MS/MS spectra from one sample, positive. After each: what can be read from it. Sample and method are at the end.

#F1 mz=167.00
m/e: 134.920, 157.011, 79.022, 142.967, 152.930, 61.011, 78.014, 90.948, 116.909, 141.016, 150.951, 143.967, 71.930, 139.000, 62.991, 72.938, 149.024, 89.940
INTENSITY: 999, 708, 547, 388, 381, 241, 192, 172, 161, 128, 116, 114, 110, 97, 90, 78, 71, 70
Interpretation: Unknown. Retention 1.1 min.

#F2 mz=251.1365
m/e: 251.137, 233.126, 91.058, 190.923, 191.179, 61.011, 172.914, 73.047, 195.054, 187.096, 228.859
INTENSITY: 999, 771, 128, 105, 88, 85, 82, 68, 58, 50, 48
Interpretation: Unassigned. Retention 1.1 min.

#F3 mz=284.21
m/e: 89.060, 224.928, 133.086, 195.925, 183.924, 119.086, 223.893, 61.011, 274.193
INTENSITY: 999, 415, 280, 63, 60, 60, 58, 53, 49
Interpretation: Low-mass fragments fit 119.086 C9H11+. Retention 1.1 min.

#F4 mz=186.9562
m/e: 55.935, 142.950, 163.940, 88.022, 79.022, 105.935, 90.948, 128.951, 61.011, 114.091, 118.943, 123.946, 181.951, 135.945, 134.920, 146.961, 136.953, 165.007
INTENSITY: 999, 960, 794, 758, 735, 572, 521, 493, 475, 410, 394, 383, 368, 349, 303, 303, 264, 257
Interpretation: Likely inorganic or metal-containing ion. Estimated probability 0.80. Retention 1.2 min.

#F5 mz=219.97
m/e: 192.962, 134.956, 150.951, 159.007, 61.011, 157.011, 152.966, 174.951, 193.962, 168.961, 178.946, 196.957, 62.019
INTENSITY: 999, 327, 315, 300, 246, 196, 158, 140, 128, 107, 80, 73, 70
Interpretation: Likely inorganic or metal-containing ion. Estimated probability 0.80. Retention 1.2 min.

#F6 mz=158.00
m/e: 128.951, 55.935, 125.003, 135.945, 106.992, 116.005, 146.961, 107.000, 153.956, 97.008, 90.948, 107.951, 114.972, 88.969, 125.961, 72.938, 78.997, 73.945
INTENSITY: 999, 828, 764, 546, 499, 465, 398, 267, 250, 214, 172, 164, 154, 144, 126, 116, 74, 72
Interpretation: Likely inorganic or metal-containing ion. Estimated probability 0.80. Retention 1.2 min.

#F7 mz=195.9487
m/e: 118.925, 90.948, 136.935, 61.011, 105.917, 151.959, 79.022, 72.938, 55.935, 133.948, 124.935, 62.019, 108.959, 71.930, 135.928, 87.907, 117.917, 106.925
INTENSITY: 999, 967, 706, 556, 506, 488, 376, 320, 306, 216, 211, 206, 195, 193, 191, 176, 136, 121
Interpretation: Likely inorganic or metal-containing ion. Estimated probability 0.80. Retention 1.2 min.

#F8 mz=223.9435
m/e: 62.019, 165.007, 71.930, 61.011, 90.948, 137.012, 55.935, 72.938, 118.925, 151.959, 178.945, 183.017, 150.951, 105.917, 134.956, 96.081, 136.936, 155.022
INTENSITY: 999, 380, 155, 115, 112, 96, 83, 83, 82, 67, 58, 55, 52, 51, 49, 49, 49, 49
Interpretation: Likely inorganic or metal-containing ion. Estimated probability 0.80. Retention 1.2 min.

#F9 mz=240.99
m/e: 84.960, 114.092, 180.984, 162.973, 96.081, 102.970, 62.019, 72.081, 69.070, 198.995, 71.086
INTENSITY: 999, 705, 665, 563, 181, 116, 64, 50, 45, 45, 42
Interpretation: Likely inorganic or metal-containing ion. This scan alone may not settle the call. Estimated probability 0.78. Retention 1.2 min.

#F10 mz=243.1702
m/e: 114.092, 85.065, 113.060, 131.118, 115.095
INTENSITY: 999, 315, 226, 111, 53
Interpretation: Low-mass fragments fit 131.118 C6H15N2O+, 114.092 C6H12NO+, 113.060 C6H9O2+, 85.065 C5H9O+. Retention 1.2 min.

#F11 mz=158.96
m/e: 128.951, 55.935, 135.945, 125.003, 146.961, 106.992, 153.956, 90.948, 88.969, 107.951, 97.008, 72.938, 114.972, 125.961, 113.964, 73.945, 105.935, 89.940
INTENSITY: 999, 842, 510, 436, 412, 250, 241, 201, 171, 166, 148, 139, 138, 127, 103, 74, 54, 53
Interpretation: Likely inorganic or metal-containing ion. Estimated probability 0.80. Retention 1.3 min.

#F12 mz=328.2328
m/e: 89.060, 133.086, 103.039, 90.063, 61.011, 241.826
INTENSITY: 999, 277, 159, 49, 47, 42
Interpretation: Low-mass fragments fit 103.039 C4H7O3+, 89.060 C4H9O2+. Possible markers: 89.060 (polyethylene glycol unit). Retention 1.3 min.

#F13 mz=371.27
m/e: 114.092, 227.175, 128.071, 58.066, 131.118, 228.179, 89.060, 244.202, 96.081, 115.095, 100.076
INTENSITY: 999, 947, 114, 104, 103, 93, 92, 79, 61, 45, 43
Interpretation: Low-mass fragments fit 131.118 C6H15N2O+, 128.071 C6H10NO2+, 114.092 C6H12NO+, 96.081 C6H10N+, 89.060 C4H9O2+. Retention 1.3 min.

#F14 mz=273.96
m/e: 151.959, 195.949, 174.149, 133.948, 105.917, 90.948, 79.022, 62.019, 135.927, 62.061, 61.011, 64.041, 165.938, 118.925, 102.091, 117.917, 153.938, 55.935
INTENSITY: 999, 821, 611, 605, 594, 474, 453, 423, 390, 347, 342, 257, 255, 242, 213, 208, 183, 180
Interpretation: Likely inorganic or metal-containing ion. Estimated probability 0.80. Retention 1.3 min.

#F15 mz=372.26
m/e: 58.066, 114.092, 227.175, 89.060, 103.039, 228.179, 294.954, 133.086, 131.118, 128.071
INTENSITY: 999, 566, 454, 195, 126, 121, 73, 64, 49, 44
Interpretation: Low-mass fragments fit 114.092 C6H12NO+, 103.039 C4H7O3+, 89.060 C4H9O2+. Possible markers: 89.060 (polyethylene glycol unit). Retention 1.4 min.

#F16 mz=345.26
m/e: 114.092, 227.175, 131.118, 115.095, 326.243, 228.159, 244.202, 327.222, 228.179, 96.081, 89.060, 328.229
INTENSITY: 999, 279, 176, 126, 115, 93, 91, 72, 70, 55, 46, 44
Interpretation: Low-mass fragments fit 131.118 C6H15N2O+, 114.092 C6H12NO+, 96.081 C6H10N+. Retention 1.4 min.

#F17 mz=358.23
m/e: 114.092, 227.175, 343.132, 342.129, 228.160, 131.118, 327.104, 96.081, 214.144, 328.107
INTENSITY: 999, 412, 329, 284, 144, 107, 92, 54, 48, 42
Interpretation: Low-mass fragments fit 131.118 C6H15N2O+, 114.092 C6H12NO+, 96.081 C6H10N+. Retention 1.4 min.

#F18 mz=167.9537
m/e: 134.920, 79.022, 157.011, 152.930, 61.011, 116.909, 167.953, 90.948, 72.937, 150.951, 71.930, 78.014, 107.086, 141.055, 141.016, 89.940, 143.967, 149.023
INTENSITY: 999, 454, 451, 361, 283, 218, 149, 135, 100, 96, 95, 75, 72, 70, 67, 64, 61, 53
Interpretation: Probably not a sample metabolite as such: iron adduct ion, FeC2H8O3S+. Estimated probability 0.97. Retention 1.4 min.

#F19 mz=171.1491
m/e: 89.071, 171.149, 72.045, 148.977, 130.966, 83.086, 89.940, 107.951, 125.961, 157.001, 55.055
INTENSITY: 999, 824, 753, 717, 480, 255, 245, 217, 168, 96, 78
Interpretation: Low-mass fragments fit 89.071 C3H9N2O+, 83.086 C6H11+, 72.045 C3H6NO+. Retention 1.4 min.

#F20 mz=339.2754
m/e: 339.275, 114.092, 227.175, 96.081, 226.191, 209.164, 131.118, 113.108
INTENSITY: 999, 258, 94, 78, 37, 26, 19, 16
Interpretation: Low-mass fragments fit 131.118 C6H15N2O+, 114.092 C6H12NO+, 113.108 C6H13N2+, 96.081 C6H10N+. Retention 1.5 min.

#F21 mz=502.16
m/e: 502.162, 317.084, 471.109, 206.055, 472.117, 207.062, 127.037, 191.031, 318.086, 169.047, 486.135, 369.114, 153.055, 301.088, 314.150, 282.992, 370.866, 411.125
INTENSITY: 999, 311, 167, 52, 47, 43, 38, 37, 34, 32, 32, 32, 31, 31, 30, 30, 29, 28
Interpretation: [M+Na]+ of C20H30O13; a weak lead is Kelampayoside A, COc1cc(OC2OC(COC3OCC(O)(CO)C3O)C(O)C(O)C2O)cc(OC)c1OC or something close to it. What was isolated is the M+1 isotope of that ion. Estimated probability 0.62. Retention 1.5 min.

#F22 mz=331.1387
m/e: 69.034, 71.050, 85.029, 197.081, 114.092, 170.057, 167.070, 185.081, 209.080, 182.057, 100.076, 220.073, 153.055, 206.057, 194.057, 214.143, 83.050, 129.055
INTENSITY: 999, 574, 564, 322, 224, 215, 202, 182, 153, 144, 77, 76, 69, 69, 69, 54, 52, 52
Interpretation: Low-mass fragments fit 153.055 C8H9O3+, 129.055 C6H9O3+, 114.092 C6H12NO+, 100.076 C5H10NO+, 85.029 C4H5O2+, 83.050 C5H7O+. Retention 1.5 min.

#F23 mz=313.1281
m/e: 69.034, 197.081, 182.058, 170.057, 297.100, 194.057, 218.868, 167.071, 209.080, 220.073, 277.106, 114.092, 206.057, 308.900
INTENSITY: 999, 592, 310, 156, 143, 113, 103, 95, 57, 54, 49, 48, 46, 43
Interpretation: Low-mass fragments fit 69.034 C4H5O+. Retention 1.5 min.

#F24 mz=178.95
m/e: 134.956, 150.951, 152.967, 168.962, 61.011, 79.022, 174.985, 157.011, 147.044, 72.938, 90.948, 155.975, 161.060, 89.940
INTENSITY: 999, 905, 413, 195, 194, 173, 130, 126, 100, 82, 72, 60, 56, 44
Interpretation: Likely inorganic or metal-containing ion. Estimated probability 0.80. Retention 1.5 min.

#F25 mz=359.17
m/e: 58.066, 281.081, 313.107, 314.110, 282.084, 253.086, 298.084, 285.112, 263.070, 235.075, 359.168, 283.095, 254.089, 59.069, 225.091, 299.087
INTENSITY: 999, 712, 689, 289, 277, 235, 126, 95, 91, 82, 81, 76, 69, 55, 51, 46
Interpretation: Likely metal adduct ion. Estimated probability 0.52. Retention 1.5 min.

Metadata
Sample origin: Euphorbiaceae
Acquired on: Q-Exactive Plus
Preparation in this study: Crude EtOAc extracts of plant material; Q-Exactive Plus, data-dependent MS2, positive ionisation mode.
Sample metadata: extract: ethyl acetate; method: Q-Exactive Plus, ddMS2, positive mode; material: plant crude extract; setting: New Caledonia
Study: New Caledonian Euphorbiaceae part1
Tags: euphorbiaceae, new-caledonia
